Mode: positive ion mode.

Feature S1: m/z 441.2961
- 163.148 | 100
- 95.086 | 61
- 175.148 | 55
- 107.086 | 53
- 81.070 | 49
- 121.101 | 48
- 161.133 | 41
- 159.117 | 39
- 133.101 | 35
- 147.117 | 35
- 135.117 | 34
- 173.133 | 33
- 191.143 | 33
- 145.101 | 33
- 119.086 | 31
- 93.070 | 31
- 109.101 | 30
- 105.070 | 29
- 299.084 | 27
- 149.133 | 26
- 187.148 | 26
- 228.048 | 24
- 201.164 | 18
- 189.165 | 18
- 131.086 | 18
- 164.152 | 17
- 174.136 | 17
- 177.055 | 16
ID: By mass alone: 173.133 C13H17+, 163.148 C12H19+, 161.133 C12H17+, 159.117 C12H15+, 149.133 C11H17+, 147.117 C11H15+, 145.101 C11H13+, 135.117 C10H15+, 131.086 C10H11+, 121.101 C9H13+, 119.086 C9H11+, 109.101 C8H13+, 107.086 C8H11+, 105.070 C8H9+, 95.086 C7H11+, 93.070 C7H9+, 81.070 C6H9+. Tentative formulas, best first: C23H41N2O6+ (96% of fragment height). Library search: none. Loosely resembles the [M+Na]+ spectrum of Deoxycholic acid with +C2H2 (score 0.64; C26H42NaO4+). Elutes at 242 s.

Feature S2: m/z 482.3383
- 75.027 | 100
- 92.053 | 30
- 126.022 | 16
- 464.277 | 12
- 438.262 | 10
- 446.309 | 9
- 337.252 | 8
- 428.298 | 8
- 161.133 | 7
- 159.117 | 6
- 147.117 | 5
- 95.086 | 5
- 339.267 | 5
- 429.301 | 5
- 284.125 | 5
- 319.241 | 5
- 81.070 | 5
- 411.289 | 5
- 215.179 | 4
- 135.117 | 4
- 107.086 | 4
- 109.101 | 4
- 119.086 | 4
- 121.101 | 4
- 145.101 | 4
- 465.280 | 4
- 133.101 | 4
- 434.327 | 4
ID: By mass alone: 161.133 C12H17+, 159.117 C12H15+, 147.117 C11H15+, 95.086 C7H11+. No formula scored well. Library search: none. Elutes at 243 s.

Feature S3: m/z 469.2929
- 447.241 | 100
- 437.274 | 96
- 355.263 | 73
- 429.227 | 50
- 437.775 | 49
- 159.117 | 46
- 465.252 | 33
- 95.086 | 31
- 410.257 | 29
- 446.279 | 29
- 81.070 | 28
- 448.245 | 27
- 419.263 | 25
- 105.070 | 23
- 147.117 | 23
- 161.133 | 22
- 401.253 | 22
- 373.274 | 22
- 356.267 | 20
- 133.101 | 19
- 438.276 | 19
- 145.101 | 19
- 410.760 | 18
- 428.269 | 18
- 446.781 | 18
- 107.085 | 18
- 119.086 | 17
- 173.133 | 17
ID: Tentative composition C29H41O5+. This scan alone may not settle the call. Much of the strong signal is not assigned to this ion. Elutes at 244 s.

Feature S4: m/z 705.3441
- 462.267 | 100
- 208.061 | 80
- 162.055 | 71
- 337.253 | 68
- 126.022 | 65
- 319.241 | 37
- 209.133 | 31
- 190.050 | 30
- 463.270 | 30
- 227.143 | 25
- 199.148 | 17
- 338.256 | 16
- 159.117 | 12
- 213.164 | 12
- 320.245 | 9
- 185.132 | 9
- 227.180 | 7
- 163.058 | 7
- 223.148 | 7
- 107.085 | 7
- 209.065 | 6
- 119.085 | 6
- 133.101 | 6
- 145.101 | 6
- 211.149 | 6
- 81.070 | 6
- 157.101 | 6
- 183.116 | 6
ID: By mass alone: 159.117 C12H15+, 157.101 C12H13+, 145.101 C11H13+, 119.085 C9H11+, 107.085 C8H11+, 81.070 C6H9+. No formula scored well. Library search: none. Elutes at 246 s.

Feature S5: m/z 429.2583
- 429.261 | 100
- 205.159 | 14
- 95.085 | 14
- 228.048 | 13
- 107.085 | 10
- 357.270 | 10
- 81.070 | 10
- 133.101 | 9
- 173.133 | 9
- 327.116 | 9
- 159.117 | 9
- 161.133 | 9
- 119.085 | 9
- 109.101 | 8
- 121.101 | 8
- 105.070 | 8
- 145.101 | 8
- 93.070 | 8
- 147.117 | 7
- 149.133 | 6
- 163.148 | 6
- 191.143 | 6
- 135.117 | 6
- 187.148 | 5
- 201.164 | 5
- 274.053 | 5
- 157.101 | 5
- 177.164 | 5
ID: Likely formula C24H38O5 ([M+Na]+, ion C24H38NaO5+). This scan alone may not settle the call. Elutes at 247 s.
Peaks: m/z 81.070 C6H9+; m/z 93.070 C7H9+; m/z 95.085 C7H11+; m/z 105.070 C8H9+; m/z 107.085 C8H11+; m/z 109.101 C8H13+; m/z 119.085 C9H11+; m/z 121.101 C9H13+; m/z 135.117 C10H15+; m/z 145.101 C11H13+; m/z 147.117 C11H15+; m/z 149.133 C11H17+; m/z 157.101 C12H13+; m/z 159.117 C12H15+; m/z 161.133 C12H17+; m/z 163.148 C12H19+; m/z 173.133 C13H17+; m/z 177.164 C13H21+; m/z 187.148 C14H19+; m/z 191.143 C13H19O+; m/z 201.164 C15H21+; m/z 205.159 C14H21O+; m/z 429.261 C24H38NaO5+ (precursor)
Possible structures for C24H38O5 [M+Na]+ (probability): 3-Dehydrocholic acid, CC(CCC(=O)O)C1CCC2C3C(O)CC4CC(=O)CCC4(C)C3CC(O)C12C, p=10%; Alfaprostol, COC(=O)CCCC=CCC1C(O)CC(O)C1C#CC(O)CCC1CCCCC1, p=8%; 3alpha,6beta,7beta-Trihydroxy-5beta-chol-22-en-24-oic Acid, CC(C=CC(=O)O)C1CCC2C3C(O)C(O)C4CC(O)CCC4(C)C3CCC12C, p=3%; something else, p=79%

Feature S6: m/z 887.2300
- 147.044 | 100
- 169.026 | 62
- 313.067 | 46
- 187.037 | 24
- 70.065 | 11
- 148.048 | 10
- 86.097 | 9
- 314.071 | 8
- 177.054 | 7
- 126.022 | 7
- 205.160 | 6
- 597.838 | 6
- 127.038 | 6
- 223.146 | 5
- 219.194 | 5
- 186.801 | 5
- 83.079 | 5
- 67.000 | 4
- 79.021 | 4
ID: By mass alone: 86.097 C5H12N+, 70.065 C4H8N+. No formula scored well. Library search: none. Elutes at 247 s.

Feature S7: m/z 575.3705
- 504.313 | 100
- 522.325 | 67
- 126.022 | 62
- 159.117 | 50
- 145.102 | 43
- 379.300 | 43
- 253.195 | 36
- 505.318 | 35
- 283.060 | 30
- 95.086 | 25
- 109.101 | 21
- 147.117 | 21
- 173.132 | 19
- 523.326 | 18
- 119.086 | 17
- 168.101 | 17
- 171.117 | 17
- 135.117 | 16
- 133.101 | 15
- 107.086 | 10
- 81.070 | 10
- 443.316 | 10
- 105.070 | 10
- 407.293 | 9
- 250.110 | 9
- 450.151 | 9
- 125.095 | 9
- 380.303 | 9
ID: [M+NH4]+ of C29H51NO7S; a weak lead is CC(CCCC(C)C1CCC2C3C(O)CC4CC(O)CCC4(C)C3CC(O)C12C)C(=O)NCCS(=O)(=O)O or something close to it. Likely class: Steroids and steroid derivatives. Elutes at 248 s.
Peaks: m/z 81.070 C6H9+; m/z 95.086 C7H11+; m/z 105.070 C8H9+; m/z 107.086 C8H11+; m/z 109.101 C8H13+; m/z 119.086 C9H11+; m/z 125.095 C8H13O+; m/z 126.022 C2H8NO3S+; m/z 135.117 C10H15+; m/z 145.102 C11H13+; m/z 147.117 C11H15+; m/z 159.117 C12H15+; m/z 168.101 C9H14NO2+; m/z 171.117 C13H15+; m/z 173.132 C13H17+; m/z 250.110 C10H20NO4S+; m/z 253.195 C19H25+; m/z 443.316 C28H43O4+; m/z 504.313 C29H46NO4S+ (H9NO3 lost); m/z 522.325 C29H48NO5S+ (2 H2O + NH3 lost)
Possible structures for C29H51NO7S [M+NH4]+ (probability): CC(CCCC(C)C1CCC2C3C(O)CC4CC(O)CCC4(C)C3CC(O)C12C)C(=O)NCCS(=O)(=O)O, p=27%; CC(CCCC(C)C1CCC2C3C(O)CC4CC(O)CC(O)C4(C)C3CCC12C)C(=O)NCCS(=O)(=O)O, p=3%; something else, p=70%

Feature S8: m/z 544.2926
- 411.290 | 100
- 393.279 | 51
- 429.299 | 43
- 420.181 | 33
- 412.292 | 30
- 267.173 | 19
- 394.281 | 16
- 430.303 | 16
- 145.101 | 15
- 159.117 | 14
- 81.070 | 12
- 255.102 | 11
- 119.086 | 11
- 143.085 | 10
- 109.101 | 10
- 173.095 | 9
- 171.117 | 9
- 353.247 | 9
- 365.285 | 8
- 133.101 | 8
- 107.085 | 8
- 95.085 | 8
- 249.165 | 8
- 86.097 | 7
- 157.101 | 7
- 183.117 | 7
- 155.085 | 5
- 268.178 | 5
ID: Likely formula C27H42O8S ([M+NH4]+, ion C27H46NO8S+). Elutes at 249 s.

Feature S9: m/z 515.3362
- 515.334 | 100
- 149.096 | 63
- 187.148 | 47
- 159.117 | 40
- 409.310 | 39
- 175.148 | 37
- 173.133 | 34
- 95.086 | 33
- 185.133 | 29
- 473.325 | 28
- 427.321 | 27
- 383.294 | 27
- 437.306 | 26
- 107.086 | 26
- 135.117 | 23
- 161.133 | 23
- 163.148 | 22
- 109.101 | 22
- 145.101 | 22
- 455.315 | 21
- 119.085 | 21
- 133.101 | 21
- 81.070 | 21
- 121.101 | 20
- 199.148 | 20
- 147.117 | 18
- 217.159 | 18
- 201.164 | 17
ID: Losses from the precursor: C2H2O to 473.325, C2H4O2 to 455.315, C5H8O4 to 383.294. Tentative formulas, best first: C31H47O6+ (100% of fragment height). The first would be C31H46O6 as [M+H]+. Assuming C31H47O6+: peaks explained: 473.325 C29H45O5+, 455.315 C29H43O4+, 437.306 C29H41O3+, 427.321 C28H43O3+, 409.310 C28H41O2+, 383.294 C26H39O2+, 217.159 C15H21O+, 201.164 C15H21+, 199.148 C15H19+, 187.148 C14H19+, 185.133 C14H17+, 175.148 C13H19+, 173.133 C13H17+, 163.148 C12H19+, 161.133 C12H17+, 159.117 C12H15+, 149.096 C10H13O+, 147.117 C11H15+, 145.101 C11H13+, 135.117 C10H15+, 121.101 C9H13+, 119.085 C9H11+, 109.101 C8H13+, 107.086 C8H11+, 95.086 C7H11+, 81.070 C6H9+. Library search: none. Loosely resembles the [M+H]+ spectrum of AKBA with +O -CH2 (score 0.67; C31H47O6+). Elutes at 255 s.

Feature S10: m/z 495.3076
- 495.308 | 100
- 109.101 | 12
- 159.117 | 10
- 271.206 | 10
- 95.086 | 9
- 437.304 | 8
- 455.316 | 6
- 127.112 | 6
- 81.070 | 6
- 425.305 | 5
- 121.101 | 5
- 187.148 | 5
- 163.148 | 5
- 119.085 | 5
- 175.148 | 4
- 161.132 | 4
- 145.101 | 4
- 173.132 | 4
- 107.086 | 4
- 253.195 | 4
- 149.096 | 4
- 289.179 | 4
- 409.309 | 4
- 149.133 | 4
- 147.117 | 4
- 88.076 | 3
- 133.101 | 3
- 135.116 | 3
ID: Tentative composition C29H44NaO5+. Elutes at 255 s.
Peaks: m/z 81.070 C6H9+; m/z 95.086 C7H11+; m/z 107.086 C8H11+; m/z 109.101 C8H13+; m/z 119.085 C9H11+; m/z 121.101 C9H13+; m/z 127.112 C8H15O+; m/z 135.116 C10H15+; m/z 145.101 C11H13+; m/z 147.117 C11H15+; m/z 149.096 C10H13O+; m/z 149.133 C11H17+; m/z 159.117 C12H15+; m/z 161.132 C12H17+; m/z 163.148 C12H19+; m/z 173.132 C13H17+; m/z 175.148 C13H19+; m/z 187.148 C14H19+; m/z 253.195 C19H25+; m/z 271.206 C19H27O+; m/z 495.308 C29H44NaO5+ (precursor)

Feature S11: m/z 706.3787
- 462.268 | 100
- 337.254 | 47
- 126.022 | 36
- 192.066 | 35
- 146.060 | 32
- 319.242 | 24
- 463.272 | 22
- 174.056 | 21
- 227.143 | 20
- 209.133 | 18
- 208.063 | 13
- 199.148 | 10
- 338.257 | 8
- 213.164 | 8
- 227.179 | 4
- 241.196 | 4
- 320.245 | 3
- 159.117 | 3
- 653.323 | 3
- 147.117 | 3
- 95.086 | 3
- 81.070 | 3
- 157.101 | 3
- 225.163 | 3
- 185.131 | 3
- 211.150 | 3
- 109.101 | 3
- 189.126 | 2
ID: Tentative composition C36H56N3O9S+. Elutes at 260 s.
Peaks: m/z 126.022 C2H8NO3S+; m/z 146.060 C9H8NO+; m/z 174.056 C10H8NO2+; m/z 192.066 C10H10NO3+; m/z 199.148 C15H19+; m/z 208.063 C7H14NO4S+; m/z 213.164 C16H21+; m/z 227.143 C16H19O+; m/z 227.179 C17H23+

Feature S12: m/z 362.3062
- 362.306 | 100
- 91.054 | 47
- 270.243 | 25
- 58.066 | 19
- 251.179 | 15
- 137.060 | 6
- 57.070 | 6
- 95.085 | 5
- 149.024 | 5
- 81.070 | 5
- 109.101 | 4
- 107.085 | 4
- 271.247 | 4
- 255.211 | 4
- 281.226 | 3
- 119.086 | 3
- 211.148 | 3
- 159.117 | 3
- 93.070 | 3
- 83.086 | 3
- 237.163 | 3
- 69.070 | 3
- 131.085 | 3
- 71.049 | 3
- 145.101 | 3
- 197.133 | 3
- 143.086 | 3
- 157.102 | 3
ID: Likely C[N+](C)(CCCCCCCCCCCCCC(=O)O)Cc1ccccc1 or a close isomer (C23H40NO2, [M]+). Likely class: Benzene and substituted derivatives. Elutes at 261 s.
Peaks: m/z 57.070 C4H9+; m/z 58.066 C3H8N+; m/z 69.070 C5H9+; m/z 71.049 C4H7O+; m/z 81.070 C6H9+; m/z 83.086 C6H11+; m/z 91.054 C7H7+; m/z 93.070 C7H9+; m/z 95.085 C7H11+; m/z 107.085 C8H11+; m/z 109.101 C8H13+; m/z 119.086 C9H11+; m/z 131.085 C10H11+; m/z 137.060 C8H9O2+; m/z 143.086 C11H11+; m/z 145.101 C11H13+; m/z 157.102 C12H13+; m/z 159.117 C12H15+; m/z 197.133 C15H17+; m/z 270.243 C16H32NO2+ (C7H8 lost); m/z 281.226 C21H29+ (C2H11NO2 lost); m/z 362.306 C23H40NO2+ (precursor)
Possible structures for C23H40NO2 [M]+ (probability): C[N+](C)(CCCCCCCCCCCCCC(=O)O)Cc1ccccc1, p=74%; something else, p=26%

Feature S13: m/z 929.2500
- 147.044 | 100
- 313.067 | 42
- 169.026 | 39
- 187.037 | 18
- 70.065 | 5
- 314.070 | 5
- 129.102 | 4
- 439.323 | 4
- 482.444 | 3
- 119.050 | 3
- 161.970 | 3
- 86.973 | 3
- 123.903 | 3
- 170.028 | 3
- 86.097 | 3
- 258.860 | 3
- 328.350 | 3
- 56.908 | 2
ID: Tentative composition C42H50KO21+. This ion alone may not settle the call. Elutes at 261 s.
Peaks: m/z 147.044 C9H7O2+; m/z 169.026 C6H10KO3+; m/z 187.037 C6H12KO4+; m/z 313.067 C12H18KO7+

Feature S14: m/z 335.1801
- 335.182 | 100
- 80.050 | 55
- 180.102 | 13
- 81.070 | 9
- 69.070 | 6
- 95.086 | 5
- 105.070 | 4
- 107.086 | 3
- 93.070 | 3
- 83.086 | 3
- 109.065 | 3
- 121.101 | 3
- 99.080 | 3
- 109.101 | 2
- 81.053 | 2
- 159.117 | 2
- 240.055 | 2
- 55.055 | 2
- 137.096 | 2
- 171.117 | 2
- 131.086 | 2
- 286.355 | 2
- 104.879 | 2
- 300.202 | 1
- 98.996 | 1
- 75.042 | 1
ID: Tentative composition C17H28NaO5+. This scan alone may not settle the call. Elutes at 263 s.

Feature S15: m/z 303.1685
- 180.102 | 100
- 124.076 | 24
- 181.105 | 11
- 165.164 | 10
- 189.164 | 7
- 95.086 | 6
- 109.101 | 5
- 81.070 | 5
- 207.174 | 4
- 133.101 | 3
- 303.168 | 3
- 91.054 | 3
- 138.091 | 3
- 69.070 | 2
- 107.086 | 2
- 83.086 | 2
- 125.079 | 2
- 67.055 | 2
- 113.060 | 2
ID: Tentative composition C17H23N2O3+. Elutes at 269 s.
Peaks: m/z 81.070 C6H9+; m/z 95.086 C7H11+; m/z 109.101 C8H13+; m/z 124.076 C7H10NO+; m/z 180.102 C10H14NO2+; m/z 189.164 C14H21+; m/z 207.174 C14H23O+ (C3N2O2 lost); m/z 303.168 C17H23N2O3+ (precursor)

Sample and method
Organism: Mus musculus
Instrument: Q Exactive
Preparation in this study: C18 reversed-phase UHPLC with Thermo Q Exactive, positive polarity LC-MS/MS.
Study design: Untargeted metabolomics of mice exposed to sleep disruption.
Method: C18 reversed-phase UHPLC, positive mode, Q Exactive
Strain: C57BL/6N
Treatment: sleep disruption (group not specified)
Dataset: ONR MouseStudy
